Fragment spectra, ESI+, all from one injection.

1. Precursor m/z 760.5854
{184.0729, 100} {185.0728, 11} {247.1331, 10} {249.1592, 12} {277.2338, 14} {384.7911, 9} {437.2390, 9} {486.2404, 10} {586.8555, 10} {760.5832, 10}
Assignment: A weak lead: PC 34:1, C42H82NO8P, [M+H]+. A better scan would help confirm this. Retention time: 287 s.
Annotated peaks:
  184.0729 C5H15NO4P+
  247.1331 C15H19O3+
  249.1592 C12H26O3P+
  760.5832 C42H83NO8P+ (precursor)

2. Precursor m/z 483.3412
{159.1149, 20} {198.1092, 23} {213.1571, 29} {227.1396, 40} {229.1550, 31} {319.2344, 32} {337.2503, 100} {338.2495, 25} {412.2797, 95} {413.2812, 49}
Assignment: Likely formula C26H43NO6 ([M+NH4]+, ion C26H47N2O6+). Class: Steroids and steroid derivatives. Retention time: 311 s.
Chance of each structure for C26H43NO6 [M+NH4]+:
  CC(CCC(=O)NCC(=O)O)C1CCC2C3CC(O)C4CC(O)CCC4(C)C3CC(O)C12C, p=10%
  CC(CCC(=O)NCOC=O)C1CCC2C3C(O)CC4CC(O)CCC4(C)C3CC(O)C12C, p=6%
  CC(CCC(=O)NCC(=O)O)C1CCC2C3CC(O)C4C(O)CCCC4(C)C3CC(O)C12C, p=5%
  glycohyocholic acid, CC(CCC(=O)NCC(=O)O)C1CCC2C3C(O)C(O)C4CC(O)CCC4(C)C3CCC12C, p=3%
  other, p=76%
Annotated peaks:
  227.1396 C11H19N2O3+
  229.1550 C11H21N2O3+
  337.2503 C24H33O+ loss of C2H14N2O5
  412.2797 C23H40O6+•
  413.2812 C25H37N2O3+ loss of CH10O3

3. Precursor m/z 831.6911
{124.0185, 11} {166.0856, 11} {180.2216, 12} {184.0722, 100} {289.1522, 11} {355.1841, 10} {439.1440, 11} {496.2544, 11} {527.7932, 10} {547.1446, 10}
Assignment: A weak lead: SM 42:0;O4, C47H97N2O8P, [M+H-H2O]+. Retention time: 322 s.
Annotated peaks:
  166.0856 C9H12NO2+
  184.0722 C5H15NO4P+

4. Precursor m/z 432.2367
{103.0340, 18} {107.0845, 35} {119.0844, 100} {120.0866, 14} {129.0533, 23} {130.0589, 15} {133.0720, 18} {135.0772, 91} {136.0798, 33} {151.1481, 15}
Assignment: Composition C24H34NO6+; not identified further. A better scan would help confirm this. Much of the strong signal is not assigned to this ion. Retention time: 368 s.

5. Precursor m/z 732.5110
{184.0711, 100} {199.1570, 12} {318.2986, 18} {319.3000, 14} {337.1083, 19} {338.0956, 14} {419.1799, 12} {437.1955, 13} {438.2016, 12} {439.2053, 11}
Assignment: A weak lead: PS 33:0, C39H76NO10P, [M+H-H2O]+. Retention time: 376 s.
Annotated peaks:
  184.0711 C9H12O4+•
  318.2986 C18H40NO3+
  319.3000 C22H39O+
  419.1799 C19H32O8P+
  439.2053 C19H36O9P+

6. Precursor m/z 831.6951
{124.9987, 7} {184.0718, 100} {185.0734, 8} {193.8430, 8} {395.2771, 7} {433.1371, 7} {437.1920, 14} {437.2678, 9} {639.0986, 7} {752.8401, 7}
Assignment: Ion formula probably C47H96N2O7P+. Retention time: 380 s.
Annotated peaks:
  184.0718 C5H15NO4P+

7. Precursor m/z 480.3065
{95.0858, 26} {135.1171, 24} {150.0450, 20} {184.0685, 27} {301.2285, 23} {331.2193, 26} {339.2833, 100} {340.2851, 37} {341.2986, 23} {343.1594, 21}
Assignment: Ion formula probably C23H47NO7P+. Retention time: 391 s.

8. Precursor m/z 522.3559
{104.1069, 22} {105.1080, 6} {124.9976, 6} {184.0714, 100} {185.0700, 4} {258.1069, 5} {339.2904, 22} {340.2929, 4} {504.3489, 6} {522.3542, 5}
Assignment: Ion formula probably C26H53NO7P+. Class: Glycerophospholipids. A better scan would help confirm this. Retention time: 393 s.
Annotated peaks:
  104.1069 C5H14NO+
  184.0714 C5H15NO4P+
  522.3542 C26H53NO7P+ (precursor)

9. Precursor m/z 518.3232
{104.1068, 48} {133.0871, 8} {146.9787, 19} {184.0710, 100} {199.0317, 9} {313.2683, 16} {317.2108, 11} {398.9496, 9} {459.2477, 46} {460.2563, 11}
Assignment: A weak lead: LPC 18:3, C26H48NO7P, [M+H]+. Retention time: 393 s.
Annotated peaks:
  104.1068 C5H14NO+
  184.0710 C9H12O4+•
  459.2477 C23H40O7P+ loss of C3H9N
  460.2563 C23H41O7P+•

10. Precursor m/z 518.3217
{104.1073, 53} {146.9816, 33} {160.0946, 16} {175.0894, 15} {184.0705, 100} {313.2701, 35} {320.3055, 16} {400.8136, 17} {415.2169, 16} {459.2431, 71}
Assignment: Composition C24H50NNaO7P+; not identified further. A better scan would help confirm this. Retention time: 396 s.

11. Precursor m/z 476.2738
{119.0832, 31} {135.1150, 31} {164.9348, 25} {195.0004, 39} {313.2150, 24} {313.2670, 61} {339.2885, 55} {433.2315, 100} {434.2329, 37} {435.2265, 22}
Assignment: Composition C21H44NNaO7P+; not identified further. A better scan would help confirm this. Retention time: 397 s.

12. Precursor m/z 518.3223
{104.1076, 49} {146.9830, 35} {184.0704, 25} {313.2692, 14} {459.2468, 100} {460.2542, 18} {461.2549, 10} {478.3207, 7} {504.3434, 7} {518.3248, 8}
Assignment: Probably LPC 16:0, C24H50NO7P, as [M+Na]+. Retention time: 403 s.
Annotated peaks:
  104.1076 C5H14NO+
  146.9830 C4H4O4P+
  459.2468 C21H41NaO7P+ loss of C3H9N
  518.3248 C24H50NNaO7P+ (precursor)

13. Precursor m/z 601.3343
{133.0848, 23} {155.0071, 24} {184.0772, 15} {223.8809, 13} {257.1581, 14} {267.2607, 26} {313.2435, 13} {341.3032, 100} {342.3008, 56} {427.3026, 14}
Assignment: Ion formula probably C27H54O12P+. A better scan would help confirm this. Retention time: 406 s.

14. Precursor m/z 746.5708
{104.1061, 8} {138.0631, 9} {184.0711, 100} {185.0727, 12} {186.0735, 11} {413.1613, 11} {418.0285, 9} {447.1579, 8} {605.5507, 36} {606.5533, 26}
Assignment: Composition C41H81NO8P+; not identified further. Class: Glycerophospholipids. A better scan would help confirm this. Retention time: 443 s.
Annotated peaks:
  104.1061 C5H14NO+
  184.0711 C9H12O4+•
  605.5507 C39H73O4+ loss of C2H8NO4P
  606.5533 C35H77NO4P+ loss of C6H4O4

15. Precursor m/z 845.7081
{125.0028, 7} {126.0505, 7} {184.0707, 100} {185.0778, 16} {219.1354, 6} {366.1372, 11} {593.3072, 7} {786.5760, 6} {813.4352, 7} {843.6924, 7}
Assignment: Ion formula probably C48H98N2O7P+. A better scan would help confirm this. Retention time: 461 s.

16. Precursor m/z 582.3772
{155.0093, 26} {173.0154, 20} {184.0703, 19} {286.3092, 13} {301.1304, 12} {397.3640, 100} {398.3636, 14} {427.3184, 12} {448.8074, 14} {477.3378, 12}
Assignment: A weak lead: LPS 22:0, C28H56NO9P, [M+H]+. A better scan would help confirm this. Retention time: 488 s.
Annotated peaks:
  155.0093 C3H8O5P+
  286.3092 C18H40NO+
  397.3640 C25H49O3+ loss of C3H8NO6P
  398.3636 C24H48NO3+ loss of C4H9O6P
  427.3184 C21H48O6P+ loss of C7H9NO3

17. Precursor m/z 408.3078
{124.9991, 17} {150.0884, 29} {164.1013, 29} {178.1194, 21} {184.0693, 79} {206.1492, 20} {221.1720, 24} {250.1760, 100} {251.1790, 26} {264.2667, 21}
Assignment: No confident match or formula. Retention time: 514 s.

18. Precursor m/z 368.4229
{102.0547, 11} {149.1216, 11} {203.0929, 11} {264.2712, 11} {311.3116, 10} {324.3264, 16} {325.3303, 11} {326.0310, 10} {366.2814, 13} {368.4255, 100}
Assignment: Ion formula probably C25H54N+. Much of the strong signal is not assigned to this ion. Retention time: 538 s.

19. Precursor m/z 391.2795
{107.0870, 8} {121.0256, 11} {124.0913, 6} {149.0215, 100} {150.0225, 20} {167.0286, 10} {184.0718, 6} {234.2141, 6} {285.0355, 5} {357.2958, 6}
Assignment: Composition C24H39O4+; not identified further. A better scan would help confirm this. Much of the strong signal is not assigned to this ion. Retention time: 548 s.

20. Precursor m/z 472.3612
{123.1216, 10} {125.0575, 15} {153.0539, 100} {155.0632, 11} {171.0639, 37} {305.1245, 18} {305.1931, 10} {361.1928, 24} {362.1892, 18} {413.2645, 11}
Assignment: Ion formula probably C26H50NO6+. Retention time: 552 s.
Annotated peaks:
  153.0539 C8H9O3+
  171.0639 C8H11O4+
  305.1931 C15H29O6+ loss of C11H21N

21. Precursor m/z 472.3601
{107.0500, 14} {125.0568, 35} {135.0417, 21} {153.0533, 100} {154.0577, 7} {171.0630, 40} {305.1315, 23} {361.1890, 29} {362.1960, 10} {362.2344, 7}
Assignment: Ion formula probably C26H50NO6+. A better scan would help confirm this. Much of the strong signal is not assigned to this ion. Retention time: 555 s.

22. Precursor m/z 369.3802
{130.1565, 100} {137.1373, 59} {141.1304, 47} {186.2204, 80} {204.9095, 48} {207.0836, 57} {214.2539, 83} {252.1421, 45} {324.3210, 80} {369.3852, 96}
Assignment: Ion formula probably C23H49N2O+. A better scan would help confirm this. Retention time: 570 s.

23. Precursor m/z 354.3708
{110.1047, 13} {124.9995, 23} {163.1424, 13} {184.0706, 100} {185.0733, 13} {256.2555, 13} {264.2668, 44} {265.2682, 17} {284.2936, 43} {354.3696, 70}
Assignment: Unassigned. Retention time: 577 s.

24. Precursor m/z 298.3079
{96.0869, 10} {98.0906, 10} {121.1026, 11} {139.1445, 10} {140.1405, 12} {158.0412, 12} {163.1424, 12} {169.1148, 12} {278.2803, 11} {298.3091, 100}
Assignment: Ion formula probably C19H40NO+. Retention time: 580 s.

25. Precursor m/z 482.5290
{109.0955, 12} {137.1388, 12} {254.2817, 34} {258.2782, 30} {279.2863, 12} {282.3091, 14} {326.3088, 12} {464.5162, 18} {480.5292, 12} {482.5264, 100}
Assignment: Composition C32H68NO+; not identified further. A better scan would help confirm this. Retention time: 581 s.

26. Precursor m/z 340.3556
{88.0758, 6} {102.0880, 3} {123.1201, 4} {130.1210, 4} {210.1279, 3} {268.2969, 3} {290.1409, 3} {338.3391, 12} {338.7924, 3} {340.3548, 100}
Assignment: Ion formula probably C22H46NO+. Retention time: 582 s.

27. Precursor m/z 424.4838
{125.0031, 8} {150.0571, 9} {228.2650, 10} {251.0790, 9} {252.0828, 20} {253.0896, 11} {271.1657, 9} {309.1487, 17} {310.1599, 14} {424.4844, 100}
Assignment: Ion formula probably C29H62N+. A better scan would help confirm this. Retention time: 584 s.

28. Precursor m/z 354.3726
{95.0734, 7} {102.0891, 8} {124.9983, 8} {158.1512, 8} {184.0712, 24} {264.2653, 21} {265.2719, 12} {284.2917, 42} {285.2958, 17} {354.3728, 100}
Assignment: No annotation. Retention time: 587 s.

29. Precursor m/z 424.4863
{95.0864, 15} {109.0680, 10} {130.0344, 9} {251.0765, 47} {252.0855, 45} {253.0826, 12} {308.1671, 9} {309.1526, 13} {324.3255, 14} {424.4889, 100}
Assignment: Ion formula probably C29H62N+. A better scan would help confirm this. Much of the strong signal is not assigned to this ion. Retention time: 587 s.

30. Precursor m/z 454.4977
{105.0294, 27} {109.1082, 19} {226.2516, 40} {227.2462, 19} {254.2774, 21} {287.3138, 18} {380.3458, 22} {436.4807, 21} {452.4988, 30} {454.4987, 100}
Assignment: Ion formula probably C30H64NO+. A better scan would help confirm this. Much of the strong signal is not assigned to this ion. Retention time: 589 s.

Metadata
Study organism: Homo sapiens
Instrument: maXis
Sample metadata: dose: pH 6
Study: WinCF pH Experiment Dec 2015
